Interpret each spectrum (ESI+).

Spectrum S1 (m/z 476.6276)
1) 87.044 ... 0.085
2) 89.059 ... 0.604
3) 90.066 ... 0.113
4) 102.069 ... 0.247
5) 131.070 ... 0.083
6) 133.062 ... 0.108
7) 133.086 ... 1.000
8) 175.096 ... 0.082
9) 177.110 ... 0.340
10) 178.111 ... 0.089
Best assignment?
By mass alone: 87.044 C4H7O2+. No confident formula. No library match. RT = 186 s

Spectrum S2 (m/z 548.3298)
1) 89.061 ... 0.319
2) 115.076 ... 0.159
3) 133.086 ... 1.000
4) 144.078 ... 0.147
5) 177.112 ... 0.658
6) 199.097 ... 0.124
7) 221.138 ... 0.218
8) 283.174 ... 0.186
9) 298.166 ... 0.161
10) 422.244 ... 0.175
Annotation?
Tentative composition C23H50NO13+. RT = 197 s.
Chance of each structure for C23H46O13 [M+NH4]+: O=C(O)CCOCCOCCOCCOCCOCCOCCOCCOCCOCCOCCO (0.23); CC(OCCOCCOCCOCCOCCOCCOCCOCCOCCOCCO)C(=O)O (0.05); other (0.72)
Fragment ions: 298.166: C15H24NO5+; 283.174: C12H27O7+; 221.138: C10H21O5+; 199.097: C10H15O4+; 177.112: C8H17O4+; 133.086: C6H13O3+; 115.076: C6H11O2+

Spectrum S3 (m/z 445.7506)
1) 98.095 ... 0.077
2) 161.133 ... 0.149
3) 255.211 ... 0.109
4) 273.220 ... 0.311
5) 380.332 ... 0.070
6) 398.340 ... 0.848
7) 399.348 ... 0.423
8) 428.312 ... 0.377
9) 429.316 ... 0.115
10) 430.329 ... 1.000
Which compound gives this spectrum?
By mass alone: 161.133 C12H17+. No confident formula. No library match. RT = 169 s

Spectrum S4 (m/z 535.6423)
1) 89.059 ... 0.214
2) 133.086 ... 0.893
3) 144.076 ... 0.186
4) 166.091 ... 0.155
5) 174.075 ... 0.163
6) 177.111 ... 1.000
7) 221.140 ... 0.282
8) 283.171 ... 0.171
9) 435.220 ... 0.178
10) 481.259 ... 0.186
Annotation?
By mass alone: 144.076 C5H10N3O2+, 89.059 C4H9O2+. Commonly read as 89.059 (polyethylene glycol unit), though other structures fit. No confident formula. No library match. RT = 194 s

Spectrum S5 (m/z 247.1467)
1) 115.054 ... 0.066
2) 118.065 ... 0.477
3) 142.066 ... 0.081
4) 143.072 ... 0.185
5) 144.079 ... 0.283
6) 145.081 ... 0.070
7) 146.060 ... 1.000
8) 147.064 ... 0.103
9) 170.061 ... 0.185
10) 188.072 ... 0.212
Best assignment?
Precursor loses C3H9N to 188.072. By mass alone: 115.054 C9H7+. No confident formula. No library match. RT = 37 s

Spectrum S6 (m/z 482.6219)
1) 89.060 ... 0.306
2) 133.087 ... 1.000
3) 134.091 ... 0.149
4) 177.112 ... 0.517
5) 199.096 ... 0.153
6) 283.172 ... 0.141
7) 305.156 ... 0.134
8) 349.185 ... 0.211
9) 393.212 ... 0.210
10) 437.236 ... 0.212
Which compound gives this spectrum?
By mass alone: 89.060 C4H9O2+. Commonly read as 89.060 (polyethylene glycol unit), though other structures fit. No confident formula. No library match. RT = 186 s

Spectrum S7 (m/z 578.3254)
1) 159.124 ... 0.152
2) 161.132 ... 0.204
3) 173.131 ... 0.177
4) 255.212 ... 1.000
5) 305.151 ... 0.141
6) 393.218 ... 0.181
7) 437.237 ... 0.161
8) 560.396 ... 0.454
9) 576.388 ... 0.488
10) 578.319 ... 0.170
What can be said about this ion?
Tentative composition C33H44N3O6+. RT = 134 s.
Fragment ions: 578.319: precursor; 437.237: C30H31NO2+•; 393.218: C24H29N2O3+; 305.151: C16H21N2O4+; 255.212: C19H27+; 161.132: C12H17+

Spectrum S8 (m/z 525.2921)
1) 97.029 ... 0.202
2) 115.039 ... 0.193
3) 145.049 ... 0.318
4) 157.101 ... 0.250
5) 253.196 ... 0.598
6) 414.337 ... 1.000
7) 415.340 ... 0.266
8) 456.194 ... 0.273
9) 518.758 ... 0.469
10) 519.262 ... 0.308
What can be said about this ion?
By mass alone: 157.101 C12H13+, 115.039 C5H7O3+, 97.029 C5H5O2+. No confident formula. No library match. RT = 161 s

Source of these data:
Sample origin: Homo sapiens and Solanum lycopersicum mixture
Mass spectrometer: maXis
Extract: 70/30 methanol/water, SPE Oasis HLB
Material: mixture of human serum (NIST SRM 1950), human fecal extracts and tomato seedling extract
Serum percent: 40
Project: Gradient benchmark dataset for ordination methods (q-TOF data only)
